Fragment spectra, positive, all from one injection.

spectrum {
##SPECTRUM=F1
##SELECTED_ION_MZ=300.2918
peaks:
[81.0683,0.04]
[85.1028,0.05] <C6H13+>
[95.0840,0.03]
[97.1054,0.05]
[117.8449,0.02]
[128.1146,0.02]
[137.1366,0.02]
[139.1454,0.02]
[142.0752,0.02]
[155.1090,0.03] <C9H15O2+>
[182.0985,0.03]
[203.1838,0.03]
[209.2436,0.03]
[257.2519,0.02] <C16H33O2+ loss of C2H5N>
[258.2825,0.03] <C16H36NO+ loss of C2H2O>
[259.2811,0.02]
[263.2399,0.03]
[281.2499,0.05]
[282.2791,0.10] <C18H36NO+ loss of H2O>
[283.2687,0.18] <C18H35O2+ loss of NH3>
[284.2741,0.07]
[300.2917,1.00] <C18H38NO2+ precursor>
}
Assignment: [M+H]+ of C18H37NO2; a weak lead is Palmitoylethanolamide, CCCCCCCCCCCCCCCC(=O)NCCO or something close to it. Retention 533 s.
Structure candidates for C18H37NO2 [M+H]+, most likely first: Palmitoylethanolamide, CCCCCCCCCCCCCCCC(=O)NCCO, p=0.26; N-(3-hydroxypropyl)pentadecanamide, CCCCCCCCCCCCCCC(=O)NCCCO, p=0.03; other, p=0.71

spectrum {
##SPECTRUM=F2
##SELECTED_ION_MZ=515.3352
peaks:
[107.0524,0.03]
[123.1172,0.04]
[142.0279,0.03]
[155.0100,0.03]
[221.1513,0.03]
[223.1764,0.02]
[236.1823,0.02]
[247.0615,0.04]
[341.3071,1.00] <C21H41O3+>
[342.3088,0.15]
[343.3165,0.07]
[348.2448,0.07]
[421.2755,0.03]
[453.2940,0.02]
[469.3405,0.03]
[478.3048,0.03]
[495.3060,0.06]
[498.3420,0.05]
[512.3651,0.03]
[513.2806,0.02]
[513.3477,0.07]
[515.3362,0.65] <C29H48NaO6+ precursor>
}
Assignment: Best ion formula, uncertain: C29H48NaO6+. Another ion of the same compound would help confirm this. Retention 528 s.

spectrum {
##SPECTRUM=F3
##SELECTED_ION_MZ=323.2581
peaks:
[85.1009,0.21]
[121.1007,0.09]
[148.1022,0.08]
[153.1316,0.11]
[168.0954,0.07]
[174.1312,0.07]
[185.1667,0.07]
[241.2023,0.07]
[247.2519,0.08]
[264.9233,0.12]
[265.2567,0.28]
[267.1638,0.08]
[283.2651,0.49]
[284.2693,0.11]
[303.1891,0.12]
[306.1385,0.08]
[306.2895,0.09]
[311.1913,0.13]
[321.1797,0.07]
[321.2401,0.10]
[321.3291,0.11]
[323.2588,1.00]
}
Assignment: Best ion formula, uncertain: C20H35O3+. Retention 511 s.

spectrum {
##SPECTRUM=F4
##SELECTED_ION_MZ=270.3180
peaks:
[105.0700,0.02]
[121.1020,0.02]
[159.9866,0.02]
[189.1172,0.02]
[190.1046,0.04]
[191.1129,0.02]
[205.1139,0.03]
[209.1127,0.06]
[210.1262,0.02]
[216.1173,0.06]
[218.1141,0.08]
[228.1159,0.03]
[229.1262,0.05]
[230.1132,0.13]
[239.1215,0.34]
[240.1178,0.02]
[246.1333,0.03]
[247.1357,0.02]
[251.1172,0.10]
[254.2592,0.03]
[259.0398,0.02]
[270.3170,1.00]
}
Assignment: Best ion formula, uncertain: C18H40N+. This scan alone may not settle the call. Retention 523 s.

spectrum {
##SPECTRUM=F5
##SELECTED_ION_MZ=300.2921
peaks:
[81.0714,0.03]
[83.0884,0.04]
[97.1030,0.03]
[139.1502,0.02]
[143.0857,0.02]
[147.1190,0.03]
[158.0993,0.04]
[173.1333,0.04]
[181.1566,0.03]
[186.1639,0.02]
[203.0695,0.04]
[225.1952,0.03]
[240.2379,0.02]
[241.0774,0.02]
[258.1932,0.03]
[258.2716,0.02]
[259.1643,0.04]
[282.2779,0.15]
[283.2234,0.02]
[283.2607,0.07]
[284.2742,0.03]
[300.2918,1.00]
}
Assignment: Composition C18H38NO2+; not identified further. Retention 534 s.

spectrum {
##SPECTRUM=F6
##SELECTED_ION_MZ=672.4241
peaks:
[121.1058,0.08]
[161.1344,0.11] <C12H17+>
[175.1526,0.09]
[188.0904,0.10]
[215.1862,0.09]
[217.1948,0.07] <C16H25+>
[220.0402,1.00]
[268.0583,0.42] <C8H15NO7P+>
[269.0686,0.08]
[279.2366,0.07] <C18H31O2+>
[286.0711,0.53]
[304.0819,0.79]
[305.0894,0.11]
[369.3559,0.32] <C27H45+>
[370.3546,0.10]
[636.3913,0.07]
[654.4091,0.11]
[669.4437,0.10]
[670.4278,0.08]
[670.4824,0.09]
[670.9139,0.07]
[672.4235,0.74] <C35H63NO9P+ precursor>
}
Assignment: Best ion formula, uncertain: C35H63NO9P+. Retention 527 s.

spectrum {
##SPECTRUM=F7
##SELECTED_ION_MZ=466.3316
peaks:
[142.0279,0.01] <C2H9NO4P+>
[149.0979,0.06] <C10H13O+>
[155.0122,0.03]
[181.1039,0.01] <C14H13+>
[198.0582,0.02]
[205.1232,0.01] <C13H17O2+>
[223.1666,0.01]
[294.3191,0.28] <C20H40N+>
[295.3199,0.05]
[312.3251,0.07] <C20H42NO+>
[392.2914,0.03] <C20H43NO4P+ loss of C3H6O2>
[411.3707,0.01]
[423.2879,0.03] <C21H44O6P+ loss of C2H5N>
[429.3361,0.02]
[429.3837,0.02]
[430.3374,0.01]
[446.3351,0.02]
[447.3464,0.02]
[448.3221,0.04] <C23H47NO5P+ loss of H2O>
[449.3219,0.02]
[464.3350,0.02]
[466.3301,1.00] <C23H49NO6P+ precursor>
}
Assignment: A weak lead: LPE O-18:1, C23H48NO6P, [M+H]+. Retention 519 s.

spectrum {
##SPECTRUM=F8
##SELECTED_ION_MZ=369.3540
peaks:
[81.0697,0.20] <C6H9+>
[95.0858,0.19] <C7H11+>
[109.1058,0.08]
[119.0862,0.07] <C9H11+>
[121.1013,0.07] <C9H13+>
[131.0872,0.07] <C10H11+>
[133.1024,0.22] <C10H13+>
[147.1176,0.06] <C11H15+>
[149.1382,0.07]
[161.1363,0.19]
[175.1505,0.24] <C13H19+>
[193.1971,0.07] <C14H25+>
[207.2115,0.08] <C15H27+>
[215.1804,0.07] <C16H23+>
[233.0034,0.10]
[243.2136,0.07] <C18H27+>
[257.2273,0.11] <C19H29+>
[309.1690,0.06]
[309.2779,0.09]
[330.7035,0.06]
[367.3062,0.08]
[369.3526,1.00] <C27H45+ precursor>
}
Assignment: Best ion formula, uncertain: C27H45+. Retention 532 s.

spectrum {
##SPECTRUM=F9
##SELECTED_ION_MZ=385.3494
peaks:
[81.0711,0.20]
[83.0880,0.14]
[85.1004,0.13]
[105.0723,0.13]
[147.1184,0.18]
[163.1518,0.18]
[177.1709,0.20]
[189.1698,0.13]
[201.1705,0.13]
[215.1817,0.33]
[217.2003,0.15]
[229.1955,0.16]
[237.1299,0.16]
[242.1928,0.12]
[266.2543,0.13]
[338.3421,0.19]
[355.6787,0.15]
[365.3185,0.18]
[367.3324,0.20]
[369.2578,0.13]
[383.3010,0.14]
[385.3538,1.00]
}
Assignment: Composition C27H45O+; not identified further. This scan alone may not settle the call. Retention 513 s.

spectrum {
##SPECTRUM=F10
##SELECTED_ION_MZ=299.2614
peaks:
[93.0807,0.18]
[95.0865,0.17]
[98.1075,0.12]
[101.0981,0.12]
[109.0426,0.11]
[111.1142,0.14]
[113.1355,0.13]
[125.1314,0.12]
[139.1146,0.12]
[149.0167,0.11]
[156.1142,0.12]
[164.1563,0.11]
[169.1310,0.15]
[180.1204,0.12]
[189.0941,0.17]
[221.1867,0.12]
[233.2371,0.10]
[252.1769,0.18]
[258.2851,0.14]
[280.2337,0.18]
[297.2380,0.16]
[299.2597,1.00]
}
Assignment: Best ion formula, uncertain: C18H35O3+. This scan alone may not settle the call. Some main peaks are unassigned, so the spectrum may be mixed. Retention 514 s.

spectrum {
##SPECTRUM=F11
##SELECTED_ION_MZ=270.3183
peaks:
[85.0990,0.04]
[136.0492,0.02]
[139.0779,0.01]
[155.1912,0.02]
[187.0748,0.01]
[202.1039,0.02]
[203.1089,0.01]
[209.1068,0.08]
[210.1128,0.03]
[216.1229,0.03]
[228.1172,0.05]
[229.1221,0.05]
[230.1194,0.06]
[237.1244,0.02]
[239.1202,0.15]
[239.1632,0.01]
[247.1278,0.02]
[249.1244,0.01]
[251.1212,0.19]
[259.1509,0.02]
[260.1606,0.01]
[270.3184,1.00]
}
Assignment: Best ion formula, uncertain: C18H40N+. This scan alone may not settle the call. Retention 521 s.

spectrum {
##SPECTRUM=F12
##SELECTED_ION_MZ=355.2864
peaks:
[79.0544,0.08] <C6H7+>
[95.0871,0.18] <C7H11+>
[109.1021,0.18] <C8H13+>
[119.0889,0.11]
[120.0919,0.09]
[121.1022,0.15] <C9H13+>
[123.1192,0.10] <C9H15+>
[137.1327,0.15] <C10H17+>
[147.1204,0.09]
[149.1433,0.15]
[155.1442,0.12] <C10H19O+>
[161.1333,0.22] <C12H17+>
[162.1353,0.09]
[163.1476,0.19] <C12H19+>
[175.1501,0.16] <C13H19+>
[245.2294,0.80] <C18H29+>
[246.2348,0.10]
[263.2390,1.00] <C18H31O+ loss of C3H8O3>
[264.2427,0.18]
[337.2771,0.43] <C21H37O3+ loss of H2O>
[338.2837,0.16]
[355.2832,0.42] <C21H39O4+ precursor>
}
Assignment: A weak lead: MG 18:2, C21H38O4, [M+H]+. Retention 541 s.

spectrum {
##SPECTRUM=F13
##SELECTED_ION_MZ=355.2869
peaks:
[81.0693,0.34] <C6H9+>
[93.0693,0.09] <C7H9+>
[95.0864,0.25] <C7H11+>
[107.0850,0.09] <C8H11+>
[121.1038,0.12] <C9H13+>
[123.1170,0.16] <C9H15+>
[133.1043,0.12]
[135.1186,0.10] <C10H15+>
[149.1335,0.14] <C11H17+>
[151.1492,0.13] <C11H19+>
[161.1331,0.18] <C12H17+>
[163.1514,0.08] <C12H19+>
[165.1650,0.11] <C12H21+>
[203.1804,0.08]
[245.2291,0.70] <C18H29+>
[246.2324,0.10]
[263.2400,1.00] <C18H31O+ loss of C3H8O3>
[264.2472,0.18]
[265.2516,0.09] <C18H33O+ loss of C3H6O3>
[337.2778,0.60] <C21H37O3+ loss of H2O>
[338.2813,0.08]
[355.2846,0.10] <C21H39O4+ precursor>
}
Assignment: Likely the lipid MG 18:2 (C21H38O4, [M+H]+). Retention 539 s.

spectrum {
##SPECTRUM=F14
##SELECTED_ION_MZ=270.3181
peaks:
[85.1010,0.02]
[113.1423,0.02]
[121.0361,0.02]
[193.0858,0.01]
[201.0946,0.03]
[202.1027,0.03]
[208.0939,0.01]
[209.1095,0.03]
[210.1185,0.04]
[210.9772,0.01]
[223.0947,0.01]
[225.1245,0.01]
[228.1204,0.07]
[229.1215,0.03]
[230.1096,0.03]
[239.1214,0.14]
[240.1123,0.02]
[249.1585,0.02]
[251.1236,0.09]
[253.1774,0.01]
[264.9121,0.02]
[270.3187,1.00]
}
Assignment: Best ion formula, uncertain: C18H40N+. This scan alone may not settle the call. Retention 522 s.

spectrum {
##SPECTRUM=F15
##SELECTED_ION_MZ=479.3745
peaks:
[81.0697,0.33] <C6H9+>
[117.0679,0.11]
[119.0861,0.14] <C9H11+>
[123.0789,0.10]
[123.1193,0.24] <C9H15+>
[163.1163,0.11]
[165.0929,1.00] <C10H13O2+>
[191.1075,0.24] <C12H15O2+>
[205.1245,0.33] <C13H17O2+>
[222.1571,0.11]
[263.1302,0.13] <C15H19O4+>
[310.1321,0.13]
[333.2778,0.14] <C22H37O2+>
[385.2409,0.10]
[415.3628,0.12] <C28H47O2+ loss of CH2O2 + H2O>
[443.3521,0.88] <C29H47O3+ loss of 2 H2O>
[444.3525,0.23]
[459.3562,0.12]
[461.3555,0.17]
[462.3679,0.13]
[463.3708,0.10]
[477.3192,0.18]
}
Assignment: Best ion formula, uncertain: C29H51O5+. Retention 524 s.

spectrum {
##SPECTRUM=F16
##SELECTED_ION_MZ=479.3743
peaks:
[137.0964,0.07] <C9H13O+>
[139.1487,0.06] <C10H19+>
[149.0982,0.13] <C10H13O+>
[149.1330,0.06] <C11H17+>
[163.1136,0.07] <C11H15O+>
[165.0947,1.00]
[171.1188,0.06] <C13H15+>
[177.0932,0.08] <C11H13O2+>
[187.1532,0.07]
[191.1114,0.06]
[205.1243,0.18] <C13H17O2+>
[205.1620,0.06] <C14H21O+>
[415.3554,0.06]
[425.3420,0.08] <C29H45O2+ loss of 3 H2O>
[443.2968,0.08]
[443.3521,0.95] <C29H47O3+ loss of 2 H2O>
[444.3589,0.27]
[459.3849,0.11]
[461.3642,0.25] <C29H49O4+ loss of H2O>
[462.3728,0.10]
[476.3815,0.07]
[477.3179,0.12]
}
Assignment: Best ion formula, uncertain: C29H51O5+. Retention 522 s.

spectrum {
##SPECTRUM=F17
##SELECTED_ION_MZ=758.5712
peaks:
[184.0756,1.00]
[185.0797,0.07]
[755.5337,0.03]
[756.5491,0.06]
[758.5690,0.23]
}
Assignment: A weak lead: PC 34:2, C42H80NO8P, [M+H]+. Retention 518 s.

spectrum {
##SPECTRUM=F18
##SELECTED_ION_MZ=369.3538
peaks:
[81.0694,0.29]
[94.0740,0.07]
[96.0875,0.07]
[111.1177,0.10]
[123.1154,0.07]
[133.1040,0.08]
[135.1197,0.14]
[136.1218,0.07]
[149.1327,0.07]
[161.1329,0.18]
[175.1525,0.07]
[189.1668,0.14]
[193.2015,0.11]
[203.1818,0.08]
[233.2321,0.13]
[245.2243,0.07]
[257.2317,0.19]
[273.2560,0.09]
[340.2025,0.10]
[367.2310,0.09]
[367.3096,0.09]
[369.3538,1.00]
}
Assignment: Best ion formula, uncertain: C27H45+. Retention 530 s.

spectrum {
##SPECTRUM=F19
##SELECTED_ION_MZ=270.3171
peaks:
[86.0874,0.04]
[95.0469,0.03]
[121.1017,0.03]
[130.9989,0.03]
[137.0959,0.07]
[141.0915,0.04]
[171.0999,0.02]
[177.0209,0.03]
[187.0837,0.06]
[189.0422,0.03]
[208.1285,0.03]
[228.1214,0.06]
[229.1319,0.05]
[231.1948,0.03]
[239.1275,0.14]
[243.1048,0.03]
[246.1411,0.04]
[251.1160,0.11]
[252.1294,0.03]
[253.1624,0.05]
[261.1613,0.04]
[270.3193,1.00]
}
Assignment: Best ion formula, uncertain: C18H40N+. This scan alone may not settle the call. Retention 531 s.

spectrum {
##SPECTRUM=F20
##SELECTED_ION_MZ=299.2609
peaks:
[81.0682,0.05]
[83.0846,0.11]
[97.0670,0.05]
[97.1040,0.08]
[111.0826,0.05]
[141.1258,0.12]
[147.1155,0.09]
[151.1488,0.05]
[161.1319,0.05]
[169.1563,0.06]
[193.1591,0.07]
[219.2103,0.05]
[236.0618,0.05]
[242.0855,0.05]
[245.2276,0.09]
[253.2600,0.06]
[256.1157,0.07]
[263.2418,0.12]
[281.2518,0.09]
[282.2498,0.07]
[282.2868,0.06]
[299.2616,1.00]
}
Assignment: Best ion formula, uncertain: C18H35O3+. Retention 525 s.

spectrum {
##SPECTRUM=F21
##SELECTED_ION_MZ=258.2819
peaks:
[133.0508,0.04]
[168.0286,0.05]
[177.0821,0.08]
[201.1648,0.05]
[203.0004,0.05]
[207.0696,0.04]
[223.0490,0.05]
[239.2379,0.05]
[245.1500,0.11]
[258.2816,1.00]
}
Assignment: Best ion formula, uncertain: C16H36NO+. This scan alone may not settle the call. Retention 536 s.

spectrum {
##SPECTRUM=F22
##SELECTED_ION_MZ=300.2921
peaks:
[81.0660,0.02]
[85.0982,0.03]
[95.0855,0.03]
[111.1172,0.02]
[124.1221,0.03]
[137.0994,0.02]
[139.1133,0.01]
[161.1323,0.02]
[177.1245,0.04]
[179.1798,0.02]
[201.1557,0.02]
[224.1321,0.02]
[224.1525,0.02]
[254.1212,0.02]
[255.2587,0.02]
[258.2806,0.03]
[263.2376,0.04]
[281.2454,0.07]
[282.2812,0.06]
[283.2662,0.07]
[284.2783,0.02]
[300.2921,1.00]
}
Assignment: Best ion formula, uncertain: C18H38NO2+. Retention 532 s.

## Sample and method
Species: Mus musculus
Acquired on: maXis
Preparation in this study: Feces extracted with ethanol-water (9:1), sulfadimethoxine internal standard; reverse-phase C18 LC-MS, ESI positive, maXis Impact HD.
Time: 11 months
Extract: ethanol-water (9:1)
Strain: C57Bl/6
Antibiotics: none
Material: feces
Genotype: Cd8a knockout
Health: NASH, HCC, CD8KO
Method: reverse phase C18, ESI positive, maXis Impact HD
Treatment: high-fat diet
Data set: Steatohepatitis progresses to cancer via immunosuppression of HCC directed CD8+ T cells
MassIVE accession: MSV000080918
